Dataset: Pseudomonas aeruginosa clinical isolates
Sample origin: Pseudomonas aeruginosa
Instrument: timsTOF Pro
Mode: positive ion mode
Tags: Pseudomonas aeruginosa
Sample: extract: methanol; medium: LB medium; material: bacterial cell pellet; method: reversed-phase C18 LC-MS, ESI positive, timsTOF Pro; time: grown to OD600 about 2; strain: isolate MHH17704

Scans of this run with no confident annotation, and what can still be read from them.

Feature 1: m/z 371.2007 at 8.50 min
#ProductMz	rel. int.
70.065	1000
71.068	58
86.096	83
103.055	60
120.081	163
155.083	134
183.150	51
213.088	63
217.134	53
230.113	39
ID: By mass alone: 120.081 C8H10N+, 86.096 C5H12N+, 70.065 C4H8N+.

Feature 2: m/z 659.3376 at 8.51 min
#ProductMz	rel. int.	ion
70.065	1000	C4H8N+
72.080	146	C4H10N+
84.045	93	C4H6NO+
120.081	140	C8H10N+
217.135	80
229.154	75
245.113	679	C10H17N2O5+
246.117	62
489.233	124	C19H33N6O9+ loss of C13H14
657.319	227
ID: [M+H]+ of C32H46N6O9; probably CC(NC(=O)C(N)C(C)C)C(=O)N1CCCC1C(=O)NC(Cc1ccccc1)C(=O)N1CCCC1C(=O)NC(CCC(=O)O)C(=O)O or a near isomer. Class: Carboxylic acids and derivatives.
Chance of each structure for C32H46N6O9 [M+H]+: CC(NC(=O)C(N)C(C)C)C(=O)N1CCCC1C(=O)NC(Cc1ccccc1)C(=O)N1CCCC1C(=O)NC(CCC(=O)O)C(=O)O 0.70; none of these 0.30

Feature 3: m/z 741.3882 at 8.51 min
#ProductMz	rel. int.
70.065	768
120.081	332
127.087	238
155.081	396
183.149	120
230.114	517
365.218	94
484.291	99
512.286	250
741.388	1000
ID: By mass alone: 155.081 C7H11N2O2+, 127.087 C6H11N2O+, 120.081 C8H10N+, 70.065 C4H8N+.

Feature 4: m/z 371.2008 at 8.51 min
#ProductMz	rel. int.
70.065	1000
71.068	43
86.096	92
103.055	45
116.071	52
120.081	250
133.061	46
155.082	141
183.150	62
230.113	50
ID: By mass alone: 155.082 C7H11N2O2+, 120.081 C8H10N+, 70.065 C4H8N+.

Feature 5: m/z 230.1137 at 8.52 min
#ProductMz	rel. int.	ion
70.065	1000	C4H8N+ loss of C5H8N2O4
71.068	60
72.081	253	C4H10N+ loss of C5H6N2O4
98.061	110	C5H8NO+ loss of C4H8N2O3
104.059	64
116.069	58
120.081	578	C8H10N+ loss of CH6N2O4
167.116	58
168.078	58
180.104	76
ID: Ion C9H16N3O4+, likely [M+H]+ of C9H15N3O4; structure open. Class: Carboxylic acids and derivatives.

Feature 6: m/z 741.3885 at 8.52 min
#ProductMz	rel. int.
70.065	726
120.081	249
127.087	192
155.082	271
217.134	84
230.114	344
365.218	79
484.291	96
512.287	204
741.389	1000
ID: Formula candidates: C39H57N4O8S+, score 0.18. By mass alone: 155.082 C7H11N2O2+, 127.087 C6H11N2O+, 120.081 C8H10N+, 70.065 C4H8N+.

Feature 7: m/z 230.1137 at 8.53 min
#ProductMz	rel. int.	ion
70.065	1000	C4H8N+ loss of C5H8N2O4
71.068	110
72.081	130	C4H10N+ loss of C5H6N2O4
85.070	59
86.095	78
99.007	98
103.054	86	C8H7+ loss of CH9N3O4
120.081	467	C8H10N+ loss of CH6N2O4
121.083	56
184.077	75
ID: Tentative composition C9H16N3O4+. Class: Carboxylic acids and derivatives.

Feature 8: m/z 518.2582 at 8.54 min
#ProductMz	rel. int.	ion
70.065	108	C4H8N+
72.080	52
84.082	20
86.097	76	C5H12N+
115.086	26	C5H11N2O+
306.107	34	C12H17N3NaO5+
401.178	26
419.191	172	C18H28N4NaO6+ loss of C5H9NO
420.193	32
518.258	1000	precursor
ID: Ion C23H37N5NaO7+, likely [M+Na]+ of C23H37N5O7; structure open. Class: Polypeptides.
Chance of each structure for C23H37N5O7 [M+Na]+: CCC(C)C(NC(=O)C1CCCN1C(=O)CNC(=O)C1CCC(=O)N1)C(=O)NC(C(=O)O)C(C)C (in silico) 0.06; CC(C)CC(NC(=O)C1CCCN1C(=O)CNC(=O)C1CCC(=O)N1)C(=O)NC(C(=O)O)C(C)C (in silico) 0.04; none of these 0.90

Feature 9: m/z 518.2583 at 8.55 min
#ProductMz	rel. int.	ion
70.065	90	C4H8N+
84.044	47	C4H6NO+
84.080	37	C5H10N+
86.096	34	C5H12N+
116.071	25	C5H10NO2+
306.105	30	C9H16N5O7+
373.186	47
401.177	36
419.191	229	C18H28N4NaO6+ loss of C5H9NO
518.258	1000	precursor
ID: Ion C23H37N5NaO7+, likely [M+Na]+ of C23H37N5O7; structure open. Class: Polypeptides.
Chance of each structure for C23H37N5O7 [M+Na]+: CCC(C)C(NC(=O)C1CCCN1C(=O)CNC(=O)C1CCC(=O)N1)C(=O)NC(C(=O)O)C(C)C (in silico) 0.06; CC(C)CC(NC(=O)C1CCCN1C(=O)CNC(=O)C1CCC(=O)N1)C(=O)NC(C(=O)O)C(C)C (in silico) 0.04; none of these 0.90

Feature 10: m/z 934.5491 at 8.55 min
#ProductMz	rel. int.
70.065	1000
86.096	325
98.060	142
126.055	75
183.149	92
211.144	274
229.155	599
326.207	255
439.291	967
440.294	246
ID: By mass alone: 126.055 C6H8NO2+, 98.060 C5H8NO+, 86.096 C5H12N+, 70.065 C4H8N+.

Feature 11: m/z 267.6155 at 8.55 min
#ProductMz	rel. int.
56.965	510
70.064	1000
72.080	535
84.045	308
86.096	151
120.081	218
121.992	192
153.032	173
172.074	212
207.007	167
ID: Unknown.

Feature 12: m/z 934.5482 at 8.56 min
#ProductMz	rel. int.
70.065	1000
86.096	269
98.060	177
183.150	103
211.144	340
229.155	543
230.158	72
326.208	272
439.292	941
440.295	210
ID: By mass alone: 98.060 C5H8NO+, 86.096 C5H12N+, 70.065 C4H8N+.

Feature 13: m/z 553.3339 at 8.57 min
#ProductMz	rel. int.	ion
70.065	1000	C4H8N+
86.096	390	C5H12N+
110.071	92	C5H8N3+
138.092	61	C8H12NO+
155.118	70	C8H15N2O+
200.140	184	C9H18N3O2+
228.135	122	C10H18N3O3+
229.155	310	C11H21N2O3+
326.207	1000	C16H28N3O4+
327.211	205
ID: [M+H]+ of C26H44N6O7; a weak lead is CCC(C)C(NC(=O)C(N)CC(N)=O)C(=O)N1CCCC1C(=O)N1CCCC1C(=O)NC(CC(C)C)C(=O)O or something close to it. Class: Polypeptides.
Chance of each structure for C26H44N6O7 [M+H]+: CCC(C)C(NC(=O)C(N)CC(N)=O)C(=O)N1CCCC1C(=O)N1CCCC1C(=O)NC(CC(C)C)C(=O)O 0.30; CCC(C)C(NC(=O)C1CCCN1C(=O)C1CCCN1C(=O)C(NC(=O)C(N)CC(N)=O)C(C)CC)C(=O)O (in silico) 0.10; none of these 0.60

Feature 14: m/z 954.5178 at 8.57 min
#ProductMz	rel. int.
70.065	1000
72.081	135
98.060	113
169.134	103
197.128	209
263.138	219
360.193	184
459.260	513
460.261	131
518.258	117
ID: By mass alone: 169.134 C9H17N2O+, 72.081 C4H10N+, 70.065 C4H8N+.

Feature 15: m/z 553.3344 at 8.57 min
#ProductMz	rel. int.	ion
70.065	883	C4H8N+
86.096	273	C5H12N+
87.055	45	C3H7N2O+
141.101	93
155.119	57	C8H15N2O+
200.139	322	C9H18N3O2+
228.135	163	C10H18N3O3+
229.155	461	C11H21N2O3+
326.208	1000	C16H28N3O4+
327.212	195
ID: [M+H]+ of C26H44N6O7; a weak lead is CCC(C)C(NC(=O)C(N)CC(N)=O)C(=O)N1CCCC1C(=O)N1CCCC1C(=O)NC(CC(C)C)C(=O)O or something close to it. Class: Polypeptides.
Chance of each structure for C26H44N6O7 [M+H]+: CCC(C)C(NC(=O)C(N)CC(N)=O)C(=O)N1CCCC1C(=O)N1CCCC1C(=O)NC(CC(C)C)C(=O)O 0.30; CCC(C)C(NC(=O)C1CCCN1C(=O)C1CCCN1C(=O)C(NC(=O)C(N)CC(N)=O)C(C)CC)C(=O)O (in silico) 0.10; none of these 0.60

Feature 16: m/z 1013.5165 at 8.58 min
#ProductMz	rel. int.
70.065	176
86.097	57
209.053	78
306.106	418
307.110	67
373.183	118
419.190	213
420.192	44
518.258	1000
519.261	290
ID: By mass alone: 86.097 C5H12N+, 70.065 C4H8N+.

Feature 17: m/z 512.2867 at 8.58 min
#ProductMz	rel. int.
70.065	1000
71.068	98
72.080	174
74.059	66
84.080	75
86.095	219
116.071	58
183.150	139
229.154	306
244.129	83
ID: By mass alone: 116.071 C5H10NO2+, 84.080 C5H10N+, 70.065 C4H8N+.

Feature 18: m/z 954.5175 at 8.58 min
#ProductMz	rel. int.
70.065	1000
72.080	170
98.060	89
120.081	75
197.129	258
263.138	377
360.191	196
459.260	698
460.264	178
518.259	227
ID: By mass alone: 120.081 C8H10N+, 98.060 C5H8NO+.

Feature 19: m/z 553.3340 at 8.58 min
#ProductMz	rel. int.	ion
70.065	603	C4H8N+
86.096	247	C5H12N+
141.102	49	C7H13N2O+
155.118	55	C8H15N2O+
195.113	41	C10H15N2O2+
200.140	259	C9H18N3O2+
228.135	133	C10H18N3O3+
229.156	281	C11H21N2O3+
326.208	1000	C16H28N3O4+
327.212	146
ID: [M+H]+ of C26H44N6O7; a weak lead is CCC(C)C(NC(=O)C(N)CC(N)=O)C(=O)N1CCCC1C(=O)N1CCCC1C(=O)NC(CC(C)C)C(=O)O or something close to it. Class: Polypeptides.
Chance of each structure for C26H44N6O7 [M+H]+: CCC(C)C(NC(=O)C(N)CC(N)=O)C(=O)N1CCCC1C(=O)N1CCCC1C(=O)NC(CC(C)C)C(=O)O 0.30; CCC(C)C(NC(=O)C1CCCN1C(=O)C1CCCN1C(=O)C(NC(=O)C(N)CC(N)=O)C(C)CC)C(=O)O (in silico) 0.10; none of these 0.60

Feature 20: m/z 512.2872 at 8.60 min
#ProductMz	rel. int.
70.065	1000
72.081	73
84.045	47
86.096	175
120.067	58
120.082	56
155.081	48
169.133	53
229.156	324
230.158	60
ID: By mass alone: 72.081 C4H10N+, 70.065 C4H8N+.

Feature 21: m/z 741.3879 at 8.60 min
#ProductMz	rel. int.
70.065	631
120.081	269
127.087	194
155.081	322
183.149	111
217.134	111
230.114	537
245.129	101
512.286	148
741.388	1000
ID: By mass alone: 155.081 C7H11N2O2+, 127.087 C6H11N2O+, 120.081 C8H10N+.

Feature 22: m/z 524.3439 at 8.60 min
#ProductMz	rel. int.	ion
70.065	1000	C4H8N+
72.081	195	C4H10N+
86.096	270	C5H12N+
116.071	210	C5H10NO2+
169.134	388	C9H17N2O+
185.165	92	C10H21N2O+
197.129	635	C10H17N2O2+
213.160	159	C11H21N2O2+
310.213	126	C16H28N3O3+
312.192	105	C15H26N3O4+
ID: [M+H]+ of C26H45N5O6; a weak lead is CC(C)CC(NC(=O)C(N)C(C)C)C(=O)N1CCCC1C(=O)NC(C(=O)N1CCCC1C(=O)O)C(C)C or something close to it. Class: Polypeptides.
Chance of each structure for C26H45N5O6 [M+H]+: CC(C)CC(NC(=O)C(N)C(C)C)C(=O)N1CCCC1C(=O)NC(C(=O)N1CCCC1C(=O)O)C(C)C 0.59; CCC(C)C(NC(=O)C(N)C(C)C)C(=O)N1CCCC1C(=O)NC(C(=O)N1CCCC1C(=O)O)C(C)C (in silico) 0.03; none of these 0.38

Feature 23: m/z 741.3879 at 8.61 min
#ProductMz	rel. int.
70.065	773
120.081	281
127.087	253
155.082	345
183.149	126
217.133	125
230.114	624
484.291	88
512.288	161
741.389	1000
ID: By mass alone: 155.082 C7H11N2O2+, 127.087 C6H11N2O+, 120.081 C8H10N+.

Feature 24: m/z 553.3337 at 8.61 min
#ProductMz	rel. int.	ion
70.065	1000	C4H8N+
71.068	67
86.096	312	C5H12N+
141.102	88	C7H13N2O+
155.118	105	C8H15N2O+
200.140	260	C9H18N3O2+
228.135	105	C10H18N3O3+
229.155	421	C11H21N2O3+
326.208	957	C16H28N3O4+
327.211	175
ID: [M+H]+ of C26H44N6O7; a weak lead is CCC(C)C(NC(=O)C(N)CC(N)=O)C(=O)N1CCCC1C(=O)N1CCCC1C(=O)NC(CC(C)C)C(=O)O or something close to it. Class: Polypeptides.
Chance of each structure for C26H44N6O7 [M+H]+: CCC(C)C(NC(=O)C(N)CC(N)=O)C(=O)N1CCCC1C(=O)N1CCCC1C(=O)NC(CC(C)C)C(=O)O 0.30; CCC(C)C(NC(=O)C1CCCN1C(=O)C1CCCN1C(=O)C(NC(=O)C(N)CC(N)=O)C(C)CC)C(=O)O (in silico) 0.10; none of these 0.60

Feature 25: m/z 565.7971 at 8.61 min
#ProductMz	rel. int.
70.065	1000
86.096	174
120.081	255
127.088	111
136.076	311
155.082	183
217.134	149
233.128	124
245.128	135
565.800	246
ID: By mass alone: 155.082 C7H11N2O2+, 136.076 C8H10NO+, 120.081 C8H10N+, 86.096 C5H12N+, 70.065 C4H8N+.

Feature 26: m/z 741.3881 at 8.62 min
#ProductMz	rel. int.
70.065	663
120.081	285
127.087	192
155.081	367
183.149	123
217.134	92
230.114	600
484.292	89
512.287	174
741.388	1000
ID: By mass alone: 155.081 C7H11N2O2+, 120.081 C8H10N+, 70.065 C4H8N+.

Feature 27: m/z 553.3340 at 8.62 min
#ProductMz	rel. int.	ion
70.065	841	C4H8N+
86.096	252	C5H12N+
141.103	82	C7H13N2O+
155.118	98	C8H15N2O+
200.139	306	C9H18N3O2+
228.135	153	C10H18N3O3+
229.155	372	C11H21N2O3+
230.158	52
326.207	1000	C16H28N3O4+
327.212	230
ID: [M+H]+ of C26H44N6O7; a weak lead is CCC(C)C(NC(=O)C(N)CC(N)=O)C(=O)N1CCCC1C(=O)N1CCCC1C(=O)NC(CC(C)C)C(=O)O or something close to it. Class: Polypeptides.
Chance of each structure for C26H44N6O7 [M+H]+: CCC(C)C(NC(=O)C(N)CC(N)=O)C(=O)N1CCCC1C(=O)N1CCCC1C(=O)NC(CC(C)C)C(=O)O 0.30; CCC(C)C(NC(=O)C1CCCN1C(=O)C1CCCN1C(=O)C(NC(=O)C(N)CC(N)=O)C(C)CC)C(=O)O (in silico) 0.10; none of these 0.60

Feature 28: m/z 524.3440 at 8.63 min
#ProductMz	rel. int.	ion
70.065	1000	C4H8N+
72.080	321	C4H10N+
86.096	243	C5H12N+
116.071	329	C5H10NO2+
169.134	401	C9H17N2O+
185.165	99	C10H21N2O+
197.129	766	C10H17N2O2+
213.160	187	C11H21N2O2+
310.213	88	C16H28N3O3+
312.192	158	C15H26N3O4+
ID: [M+H]+ of C26H45N5O6; a weak lead is CC(C)CC(NC(=O)C(N)C(C)C)C(=O)N1CCCC1C(=O)NC(C(=O)N1CCCC1C(=O)O)C(C)C or something close to it. Class: Polypeptides.
Chance of each structure for C26H45N5O6 [M+H]+: CC(C)CC(NC(=O)C(N)C(C)C)C(=O)N1CCCC1C(=O)NC(C(=O)N1CCCC1C(=O)O)C(C)C 0.60; CCC(C)C(NC(=O)C(N)C(C)C)C(=O)N1CCCC1C(=O)NC(C(=O)N1CCCC1C(=O)O)C(C)C (in silico) 0.03; none of these 0.37

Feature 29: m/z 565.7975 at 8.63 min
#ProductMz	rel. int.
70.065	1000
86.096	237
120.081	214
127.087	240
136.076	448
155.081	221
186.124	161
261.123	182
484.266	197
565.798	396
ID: By mass alone: 136.076 C8H10NO+, 127.087 C6H11N2O+, 120.081 C8H10N+, 86.096 C5H12N+, 70.065 C4H8N+.

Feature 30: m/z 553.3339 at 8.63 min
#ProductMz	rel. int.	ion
70.065	1000	C4H8N+
86.096	271	C5H12N+
98.060	80	C5H8NO+
138.092	68	C8H12NO+
155.118	124	C8H15N2O+
200.140	249	C9H18N3O2+
228.134	137	C10H18N3O3+
229.155	375	C11H21N2O3+
326.207	901	C16H28N3O4+
327.210	154
ID: [M+H]+ of C26H44N6O7; a weak lead is CCC(C)C(NC(=O)C(N)CC(N)=O)C(=O)N1CCCC1C(=O)N1CCCC1C(=O)NC(CC(C)C)C(=O)O or something close to it. Class: Polypeptides.
Chance of each structure for C26H44N6O7 [M+H]+: CCC(C)C(NC(=O)C(N)CC(N)=O)C(=O)N1CCCC1C(=O)N1CCCC1C(=O)NC(CC(C)C)C(=O)O 0.30; CCC(C)C(NC(=O)C1CCCN1C(=O)C1CCCN1C(=O)C(NC(=O)C(N)CC(N)=O)C(C)CC)C(=O)O (in silico) 0.10; none of these 0.60

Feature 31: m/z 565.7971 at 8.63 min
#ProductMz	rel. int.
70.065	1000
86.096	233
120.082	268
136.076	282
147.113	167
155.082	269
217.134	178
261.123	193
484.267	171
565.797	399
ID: By mass alone: 155.082 C7H11N2O2+, 147.113 C6H15N2O2+, 136.076 C8H10NO+, 120.082 C8H10N+, 86.096 C5H12N+, 70.065 C4H8N+.

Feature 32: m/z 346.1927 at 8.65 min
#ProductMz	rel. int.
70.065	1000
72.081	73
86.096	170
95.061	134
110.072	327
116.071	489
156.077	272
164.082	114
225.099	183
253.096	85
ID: Formula candidates: C19H25FN3O2+, score 0.17. By mass alone: 156.077 C6H10N3O2+, 116.071 C5H10NO2+, 110.072 C5H8N3+, 95.061 C5H7N2+, 72.081 C4H10N+, 70.065 C4H8N+.

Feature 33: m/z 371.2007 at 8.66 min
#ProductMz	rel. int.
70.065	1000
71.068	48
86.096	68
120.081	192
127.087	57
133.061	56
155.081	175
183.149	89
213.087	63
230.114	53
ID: By mass alone: 155.081 C7H11N2O2+, 127.087 C6H11N2O+, 120.081 C8H10N+, 86.096 C5H12N+, 70.065 C4H8N+.

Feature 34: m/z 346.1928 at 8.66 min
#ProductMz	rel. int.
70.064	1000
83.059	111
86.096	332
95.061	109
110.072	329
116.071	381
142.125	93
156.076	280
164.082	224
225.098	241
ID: By mass alone: 116.071 C5H10NO2+, 110.072 C5H8N3+, 86.096 C5H12N+.
